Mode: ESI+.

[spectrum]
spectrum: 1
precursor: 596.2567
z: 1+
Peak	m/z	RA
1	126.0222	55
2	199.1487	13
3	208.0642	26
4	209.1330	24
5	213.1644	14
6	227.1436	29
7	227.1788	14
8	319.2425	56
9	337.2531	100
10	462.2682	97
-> [M+H]+ of C26H45NO10S2; a weak lead is 3-Sulfocholyltaurine, CC(CCC(=O)NCCS(=O)(=O)O)C1CCC2C3C(O)CC4CC(OS(=O)(=O)O)CCC4(C)C3CC(O)C12C or something close to it. Class: Steroids and steroid derivatives. Estimated probability 0.52. Elutes at 853 s.
Fragment ions: m/z 126.0222 C2H8NO3S+; m/z 199.1487 C15H19+; m/z 208.0642 C7H14NO4S+; m/z 209.1330 C16H17+; m/z 213.1644 C16H21+; m/z 227.1436 C16H19O+; m/z 319.2425 C24H31+; m/z 337.2531 C24H33O+
Possible structures for C26H45NO10S2 [M+H]+ (probability): 3-Sulfocholyltaurine, CC(CCC(=O)NCCS(=O)(=O)O)C1CCC2C3C(O)CC4CC(OS(=O)(=O)O)CCC4(C)C3CC(O)C12C: 0.40; CC(CCC(=O)NCCS(=O)(=O)O)C1CCC2C3C(OS(=O)(=O)O)CC4CC(O)CCC4(C)C3CC(O)C12C: 0.13; CC(CCC(=O)NCCS(=O)(=O)O)C1CCC2C3C(OS(=O)(=O)O)C(O)C4CC(O)CCC4(C)C3CCC12C: 0.06; not listed: 0.41

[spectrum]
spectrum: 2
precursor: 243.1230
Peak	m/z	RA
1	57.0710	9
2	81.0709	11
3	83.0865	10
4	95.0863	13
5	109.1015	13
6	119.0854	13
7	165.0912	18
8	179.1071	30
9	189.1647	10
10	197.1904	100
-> Likely formula C12H18O5 ([M+H]+, ion C12H19O5+). Elutes at 1024 s.

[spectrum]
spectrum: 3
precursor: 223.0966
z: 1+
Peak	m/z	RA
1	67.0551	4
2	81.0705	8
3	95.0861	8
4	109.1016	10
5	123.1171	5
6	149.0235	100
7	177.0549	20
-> Likely Diethyl phthalate, CCOC(=O)c1ccccc1C(=O)OCC (C12H14O4, [M+H]+). Class: Benzene and substituted derivatives. A better scan would help confirm this. Estimated probability 0.77. Elutes at 900 s.
Fragment ions: m/z 67.0551 C5H7+; m/z 81.0705 C6H9+; m/z 95.0861 C7H11+; m/z 109.1016 C8H13+; m/z 123.1171 C9H15+; m/z 149.0235 C8H5O3+; m/z 177.0549 C10H9O3+
Possible structures for C12H14O4 [M+H]+ (probability): Diethyl phthalate, CCOC(=O)c1ccccc1C(=O)OCC: 0.77; not listed: 0.23

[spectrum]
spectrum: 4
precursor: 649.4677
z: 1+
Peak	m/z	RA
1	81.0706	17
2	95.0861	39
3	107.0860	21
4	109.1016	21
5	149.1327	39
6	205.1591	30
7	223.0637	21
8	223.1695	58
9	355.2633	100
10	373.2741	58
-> Likely formula C38H64O8 ([M+H]+, ion C38H65O8+). Class: Steroids and steroid derivatives. Estimated probability 0.88. Elutes at 843 s.
Fragment ions: m/z 81.0706 C6H9+; m/z 95.0861 C7H11+; m/z 107.0860 C8H11+; m/z 109.1016 C8H13+; m/z 149.1327 C11H17+; m/z 205.1591 C14H21O+; m/z 223.1695 C14H23O2+; m/z 355.2633 C24H35O2+; m/z 373.2741 C24H37O3+
Possible structures for C38H64O8 [M+H]+ (probability): CC(CCC(=O)O)C1CCC2C3C(O)CC4CC(OC(=O)CCCCCCCCCCCCC(=O)O)CCC4(C)C3CC(O)C12C (in silico): 0.15; not listed: 0.85

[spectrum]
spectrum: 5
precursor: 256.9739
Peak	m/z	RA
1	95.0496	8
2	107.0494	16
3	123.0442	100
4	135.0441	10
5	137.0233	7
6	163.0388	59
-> No formula scored well. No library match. Elutes at 724 s.

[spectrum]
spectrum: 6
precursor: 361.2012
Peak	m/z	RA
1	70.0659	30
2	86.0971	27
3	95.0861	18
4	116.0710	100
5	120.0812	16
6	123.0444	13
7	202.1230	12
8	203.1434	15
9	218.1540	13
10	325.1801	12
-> Losses from the precursor: 2 H2O to 325.1801. Low-mass fragments fit 123.0444 C7H7O2+, 120.0812 C8H10N+, 116.0710 C5H10NO2+, 95.0861 C7H11+, 86.0971 C5H12N+, 70.0659 C4H8N+. Often a marker: 120.0812 (phenylalanine immonium), 86.0971 (leucine or isoleucine immonium), 70.0659 (proline immonium); isomers are possible. No formula scored well. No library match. Elutes at 807 s.

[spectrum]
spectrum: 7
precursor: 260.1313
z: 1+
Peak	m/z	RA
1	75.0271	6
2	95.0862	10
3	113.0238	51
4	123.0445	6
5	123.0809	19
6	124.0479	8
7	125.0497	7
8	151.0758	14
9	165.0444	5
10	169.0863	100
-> Formula candidates: C12H22NO3S+ 0.60. If right, neutral C12H21NO3S, [M+H]+. Under C12H22NO3S+: main product ions: 169.0863 C9H13O3+, 151.0758 C9H11O2+, 123.0809 C8H11O+, 123.0445 C7H7O2+, 113.0238 C5H5O3+, 95.0862 C7H11+, 75.0271 C3H7S+. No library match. Elutes at 724 s.

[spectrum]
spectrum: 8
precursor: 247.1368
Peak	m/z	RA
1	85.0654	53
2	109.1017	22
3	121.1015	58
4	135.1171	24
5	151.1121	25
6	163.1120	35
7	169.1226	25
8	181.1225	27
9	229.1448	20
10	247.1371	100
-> Low-mass fragments fit 109.1017 C8H13+, 85.0654 C5H9O+. No formula scored well. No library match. Elutes at 768 s.

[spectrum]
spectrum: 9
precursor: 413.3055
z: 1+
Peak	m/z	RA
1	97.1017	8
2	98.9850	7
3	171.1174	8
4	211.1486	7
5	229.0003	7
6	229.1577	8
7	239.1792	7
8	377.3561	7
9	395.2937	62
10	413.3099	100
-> Low-mass fragments fit 171.1174 C13H15+, 97.1017 C7H13+. No formula scored well. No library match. Elutes at 1087 s.

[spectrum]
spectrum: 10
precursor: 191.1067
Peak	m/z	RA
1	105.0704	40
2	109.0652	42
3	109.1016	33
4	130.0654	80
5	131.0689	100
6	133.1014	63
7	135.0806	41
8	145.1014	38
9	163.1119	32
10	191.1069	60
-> Composition C12H15O2+; not identified further. Estimated probability 0.98. Elutes at 752 s.
Fragment ions: m/z 105.0704 C8H9+; m/z 109.0652 C7H9O+; m/z 109.1016 C8H13+; m/z 133.1014 C10H13+; m/z 135.0806 C9H11O+; m/z 145.1014 C11H13+; m/z 163.1119 C11H15O+; m/z 191.1069 C12H15O2+ (precursor)

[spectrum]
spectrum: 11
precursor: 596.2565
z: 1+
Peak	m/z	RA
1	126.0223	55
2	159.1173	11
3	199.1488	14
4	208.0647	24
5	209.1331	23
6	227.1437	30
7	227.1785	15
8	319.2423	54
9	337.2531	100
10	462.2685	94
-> [M+H]+ of C26H45NO10S2; a weak lead is 3-Sulfocholyltaurine, CC(CCC(=O)NCCS(=O)(=O)O)C1CCC2C3C(O)CC4CC(OS(=O)(=O)O)CCC4(C)C3CC(O)C12C or something close to it. Class: Steroids and steroid derivatives. Estimated probability 0.52. Elutes at 887 s.
Fragment ions: m/z 126.0223 C2H8NO3S+; m/z 159.1173 C12H15+; m/z 199.1488 C15H19+; m/z 208.0647 C7H14NO4S+; m/z 209.1331 C16H17+; m/z 227.1437 C16H19O+; m/z 319.2423 C24H31+; m/z 337.2531 C24H33O+
Possible structures for C26H45NO10S2 [M+H]+ (probability): 3-Sulfocholyltaurine, CC(CCC(=O)NCCS(=O)(=O)O)C1CCC2C3C(O)CC4CC(OS(=O)(=O)O)CCC4(C)C3CC(O)C12C: 0.40; CC(CCC(=O)NCCS(=O)(=O)O)C1CCC2C3C(OS(=O)(=O)O)CC4CC(O)CCC4(C)C3CC(O)C12C: 0.13; CC(CCC(=O)NCCS(=O)(=O)O)C1CCC2C3C(OS(=O)(=O)O)C(O)C4CC(O)CCC4(C)C3CCC12C: 0.06; not listed: 0.41

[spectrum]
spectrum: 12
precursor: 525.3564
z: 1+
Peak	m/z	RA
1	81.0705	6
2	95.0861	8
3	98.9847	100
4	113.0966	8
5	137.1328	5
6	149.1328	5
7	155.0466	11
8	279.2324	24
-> Low-mass fragments fit 113.0966 C7H13O+, 95.0861 C7H11+, 81.0705 C6H9+. No formula scored well. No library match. Elutes at 1008 s.

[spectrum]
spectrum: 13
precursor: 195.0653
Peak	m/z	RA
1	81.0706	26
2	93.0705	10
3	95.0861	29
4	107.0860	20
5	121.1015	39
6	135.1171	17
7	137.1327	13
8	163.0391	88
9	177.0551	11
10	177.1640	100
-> Likely formula C10H10O4 ([M+H]+, ion C10H11O4+). Estimated probability 0.96. Elutes at 797 s.
Fragment ions: m/z 81.0706 C6H9+; m/z 93.0705 C7H9+; m/z 95.0861 C7H11+; m/z 107.0860 C8H11+; m/z 163.0391 C9H7O3+; m/z 177.0551 C10H9O3+

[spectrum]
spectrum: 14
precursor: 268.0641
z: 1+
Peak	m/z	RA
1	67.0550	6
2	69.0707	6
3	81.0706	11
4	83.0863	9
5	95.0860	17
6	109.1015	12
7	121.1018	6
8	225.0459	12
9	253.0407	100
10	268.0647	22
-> Formula candidates: C12H14NO4S+ 0.86. If right, neutral C12H13NO4S, [M+H]+. Under C12H14NO4S+: peaks explained: 121.1018 C9H13+, 95.0860 C7H11+, 83.0863 C6H11+, 81.0706 C6H9+, 69.0707 C5H9+, 67.0550 C5H7+. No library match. Elutes at 984 s.

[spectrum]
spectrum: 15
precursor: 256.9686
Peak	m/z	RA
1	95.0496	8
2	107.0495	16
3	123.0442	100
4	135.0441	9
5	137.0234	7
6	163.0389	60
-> No formula scored well. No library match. Elutes at 725 s.

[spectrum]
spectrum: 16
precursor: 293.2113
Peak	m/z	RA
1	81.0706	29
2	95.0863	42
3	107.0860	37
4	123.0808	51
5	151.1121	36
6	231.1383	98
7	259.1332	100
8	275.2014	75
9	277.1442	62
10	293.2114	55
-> Composition C18H29O3+; not identified further. Estimated probability 1.00. Elutes at 900 s.
Fragment ions: m/z 81.0706 C6H9+; m/z 95.0863 C7H11+; m/z 107.0860 C8H11+; m/z 123.0808 C8H11O+; m/z 151.1121 C10H15O+; m/z 231.1383 C15H19O2+; m/z 275.2014 C18H27O2+; m/z 293.2114 C18H29O3+ (precursor)

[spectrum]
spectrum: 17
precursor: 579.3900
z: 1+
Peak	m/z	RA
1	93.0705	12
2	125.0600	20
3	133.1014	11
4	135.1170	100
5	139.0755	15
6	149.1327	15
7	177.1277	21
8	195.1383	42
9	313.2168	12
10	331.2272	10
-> Formula candidates: C33H55O8+ 0.87. If right, neutral C33H54O8, [M+H]+. Under C33H55O8+: main product ions: 331.2272 C21H31O3+, 313.2168 C21H29O2+, 195.1383 C12H19O2+, 177.1277 C12H17O+, 149.1327 C11H17+, 139.0755 C8H11O2+, 135.1170 C10H15+, 133.1014 C10H13+, 125.0600 C7H9O2+, 93.0705 C7H9+. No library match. Elutes at 750 s.

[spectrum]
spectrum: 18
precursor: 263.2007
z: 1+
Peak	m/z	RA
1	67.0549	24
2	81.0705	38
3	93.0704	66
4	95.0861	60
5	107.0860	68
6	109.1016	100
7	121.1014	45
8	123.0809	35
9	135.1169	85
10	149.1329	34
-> Tentatively the lipid FA 17:3;O (C17H28O3, [M+H-H2O]+). Estimated probability 0.55. Elutes at 927 s.
Fragment ions: m/z 67.0549 C5H7+; m/z 81.0705 C6H9+; m/z 93.0704 C7H9+; m/z 95.0861 C7H11+; m/z 107.0860 C8H11+; m/z 109.1016 C8H13+; m/z 121.1014 C9H13+; m/z 123.0809 C8H11O+; m/z 135.1169 C10H15+; m/z 149.1329 C11H17+

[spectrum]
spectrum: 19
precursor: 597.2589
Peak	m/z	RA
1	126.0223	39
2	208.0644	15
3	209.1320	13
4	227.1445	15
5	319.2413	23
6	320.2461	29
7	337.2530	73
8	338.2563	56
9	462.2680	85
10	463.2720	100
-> [M+H]+ of C26H45NO10S2; a weak lead is 3-Sulfocholyltaurine, CC(CCC(=O)NCCS(=O)(=O)O)C1CCC2C3C(O)CC4CC(OS(=O)(=O)O)CCC4(C)C3CC(O)C12C or something close to it. Class: Steroids and steroid derivatives. What was isolated is the M+1 isotope of that ion. Estimated probability 0.52. Elutes at 1145 s.

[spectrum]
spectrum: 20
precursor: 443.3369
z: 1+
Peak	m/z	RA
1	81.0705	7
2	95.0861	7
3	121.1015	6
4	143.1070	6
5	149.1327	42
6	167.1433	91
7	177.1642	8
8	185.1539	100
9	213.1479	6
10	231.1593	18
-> Tentative composition C25H47O6+. Estimated probability 0.59. Elutes at 797 s.
Fragment ions: m/z 81.0705 C6H9+; m/z 95.0861 C7H11+; m/z 121.1015 C9H13+; m/z 143.1070 C8H15O2+; m/z 149.1327 C11H17+; m/z 167.1433 C11H19O+; m/z 177.1642 C13H21+; m/z 185.1539 C11H21O2+; m/z 231.1593 C12H23O4+

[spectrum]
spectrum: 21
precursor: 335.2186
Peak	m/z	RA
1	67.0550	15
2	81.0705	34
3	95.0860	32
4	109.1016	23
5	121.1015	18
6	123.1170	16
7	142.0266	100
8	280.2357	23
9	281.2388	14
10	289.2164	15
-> Tentative composition C18H32NaO4+. This ion alone may not settle the call. Estimated probability 0.66. Elutes at 793 s.
Fragment ions: m/z 67.0550 C5H7+; m/z 81.0705 C6H9+; m/z 95.0860 C7H11+; m/z 109.1016 C8H13+; m/z 121.1015 C9H13+; m/z 123.1170 C9H15+

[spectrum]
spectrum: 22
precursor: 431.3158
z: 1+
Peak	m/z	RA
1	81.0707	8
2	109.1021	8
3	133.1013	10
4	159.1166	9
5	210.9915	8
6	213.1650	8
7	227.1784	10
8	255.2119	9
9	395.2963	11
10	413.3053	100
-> [M+H-2H2O]+ of C27H46O6; a weak lead is CC(CCCC(CO)C(=O)O)C1CCC2C3C(O)CC4CC(O)CCC4(C)C3CC(O)C12C or something close to it. Class: Steroids and steroid derivatives. Estimated probability 0.66. Elutes at 1113 s.
Fragment ions: m/z 81.0707 C6H9+; m/z 109.1021 C8H13+; m/z 133.1013 C10H13+; m/z 159.1166 C12H15+; m/z 213.1650 C16H21+; m/z 255.2119 C19H27+; m/z 395.2963 C27H39O2+; m/z 413.3053 C27H41O3+
Possible structures (probability): CC(CCCC(CO)C(=O)O)C1CCC2C3C(O)CC4CC(O)CCC4(C)C3CC(O)C12C as [M+H-2H2O]+: 0.16; CC1=C(CCC(C)CO)OC2CC3C4CCC5CC(O)CCC5(C)C4CC(=O)C3(C)C12 as [M+H]+: 0.04; CC(CCC(O)C(C)C(=O)O)C1CCC2C3C(O)CC4CC(O)CCC4(C)C3CC(O)C12C as [M+H-2H2O]+: 0.03; CC(C=CCC(C)C1CCC2C3C(O)CC4CC(O)CCC4(C)C3CC(O)C12C)C(=O)O as [M+H-H2O]+: 0.03; not listed: 0.74

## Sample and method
Organism: Mus musculus
MS platform: Q-Exactive
Study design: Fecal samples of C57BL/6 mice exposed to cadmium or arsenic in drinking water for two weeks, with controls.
Run details: strain: C57BL/6; time: 2 weeks exposure; medium: drinking water; method: nanoLC Q-Exactive positive DDA; material: feces
Project: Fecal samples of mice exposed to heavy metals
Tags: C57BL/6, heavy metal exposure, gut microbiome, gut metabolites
